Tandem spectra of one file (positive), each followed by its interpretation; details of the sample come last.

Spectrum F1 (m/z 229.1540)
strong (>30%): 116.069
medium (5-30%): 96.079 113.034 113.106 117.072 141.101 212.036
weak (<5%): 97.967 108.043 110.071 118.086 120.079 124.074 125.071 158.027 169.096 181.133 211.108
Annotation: Likely formula C11H20N2O3 ([M+H]+, ion C11H21N2O3+). Likely class: Carboxylic acids and derivatives. Estimated probability 0.83. Eluted at 2.3 min.
Fragment ions: m/z 96.079 C6H10N+ loss of C5H11NO3; m/z 108.043 C6H6NO+ loss of C5H15NO2; m/z 113.034 C4H5N2O2+ loss of C7H16O; m/z 113.106 C6H13N2+ loss of C5H8O3; m/z 116.069 C5H10NO2+ loss of C6H11NO; m/z 125.071 C6H9N2O+ loss of C5H12O2; m/z 141.101 C7H13N2O+ loss of C4H8O2

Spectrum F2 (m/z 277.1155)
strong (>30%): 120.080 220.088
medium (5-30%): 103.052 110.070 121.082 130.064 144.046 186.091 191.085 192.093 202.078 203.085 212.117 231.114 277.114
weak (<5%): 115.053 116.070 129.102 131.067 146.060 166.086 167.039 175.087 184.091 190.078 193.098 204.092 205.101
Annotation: Best ion formula, uncertain: C14H17N2O4+. This scan alone may not settle the call. Estimated probability 0.80. Eluted at 2.4 min.
Fragment ions: m/z 103.052 C8H7+ loss of C6H10N2O4; m/z 120.080 C8H10N+ loss of C6H7NO4; m/z 130.064 C9H8N+ loss of C5H9NO4; m/z 186.091 C12H12NO+ loss of C2H5NO3; m/z 231.114 C13H15N2O2+ loss of CH2O2; m/z 277.114 C14H17N2O4+ precursor

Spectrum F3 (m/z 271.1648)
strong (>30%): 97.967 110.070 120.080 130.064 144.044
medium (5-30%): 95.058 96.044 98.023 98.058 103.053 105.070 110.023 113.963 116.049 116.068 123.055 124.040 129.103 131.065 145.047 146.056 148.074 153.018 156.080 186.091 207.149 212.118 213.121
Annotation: Mass differences fit CH2O2 + H2O to 207.149. By mass alone: 116.068 C5H10NO2+. Eluted at 2.4 min.

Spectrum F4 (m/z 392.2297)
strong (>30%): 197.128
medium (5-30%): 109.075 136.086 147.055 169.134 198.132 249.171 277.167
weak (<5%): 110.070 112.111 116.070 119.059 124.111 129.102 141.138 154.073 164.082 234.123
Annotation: Candidate ion formulas, none certain: C24H30N3O2+, score 0.45. Eluted at 2.5 min.

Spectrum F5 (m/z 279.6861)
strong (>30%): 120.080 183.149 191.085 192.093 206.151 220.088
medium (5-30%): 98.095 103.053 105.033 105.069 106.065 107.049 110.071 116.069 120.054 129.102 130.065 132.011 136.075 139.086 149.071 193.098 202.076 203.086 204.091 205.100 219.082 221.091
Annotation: No annotation. Eluted at 3.4 min.

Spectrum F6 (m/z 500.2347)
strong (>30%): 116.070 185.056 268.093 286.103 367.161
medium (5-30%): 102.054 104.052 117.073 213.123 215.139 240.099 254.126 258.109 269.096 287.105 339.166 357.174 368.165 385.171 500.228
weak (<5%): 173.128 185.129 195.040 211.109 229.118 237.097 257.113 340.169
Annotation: By mass alone: 116.070 C5H10NO2+, 102.054 C4H8NO2+. Eluted at 3.5 min.

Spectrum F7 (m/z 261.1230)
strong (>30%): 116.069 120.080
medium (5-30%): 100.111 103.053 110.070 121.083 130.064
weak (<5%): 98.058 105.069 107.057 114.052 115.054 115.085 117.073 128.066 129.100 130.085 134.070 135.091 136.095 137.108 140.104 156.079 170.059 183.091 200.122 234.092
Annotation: Best ion formula, uncertain: C14H17N2O3+. Estimated probability 0.61. Eluted at 3.5 min.
Fragment ions: m/z 98.058 C5H8NO+ loss of C9H9NO2; m/z 103.053 C8H7+ loss of C6H10N2O3; m/z 116.069 C5H10NO2+ loss of C9H7NO; m/z 120.080 C8H10N+ loss of C6H7NO3; m/z 130.064 C9H8N+ loss of C5H9NO3

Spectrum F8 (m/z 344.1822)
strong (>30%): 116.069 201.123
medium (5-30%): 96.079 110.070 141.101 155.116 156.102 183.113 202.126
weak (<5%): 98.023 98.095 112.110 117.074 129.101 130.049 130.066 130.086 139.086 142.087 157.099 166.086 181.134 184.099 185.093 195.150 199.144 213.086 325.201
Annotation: Likely formula C15H25N3O6 ([M+H]+, ion C15H26N3O6+). Estimated probability 0.84. Eluted at 3.6 min.
Candidates for C15H25N3O6 [M+H]+, with the chance of each: Asp-Ile-Pro, CCC(C)C(NC(=O)C(N)CC(=O)O)C(=O)N1CCCC1C(=O)O, p=28%; Asp-Leu-Pro, CC(C)CC(NC(=O)C(N)CC(=O)O)C(=O)N1CCCC1C(=O)O, p=5%; something else, p=67%
Fragment ions: m/z 96.079 C6H10N+; m/z 110.070 C5H8N3+; m/z 116.069 C5H10NO2+; m/z 130.049 C5H8NO3+; m/z 141.101 C7H13N2O+; m/z 155.116 C8H15N2O+ loss of C7H11NO5; m/z 156.102 C8H14NO2+ loss of C7H12N2O4; m/z 183.113 C9H15N2O2+ loss of C6H11NO4; m/z 201.123 C9H17N2O3+ loss of C6H9NO3

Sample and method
Species: Photorhabdus or Xenorhabdus
MS platform: impact
Preparation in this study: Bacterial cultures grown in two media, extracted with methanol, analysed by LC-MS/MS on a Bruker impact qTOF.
Run details: method: Bruker impact qTOF LC-MS/MS; extract: methanol; material: bacterial culture extract
Title: PhotoXeno Thai screen
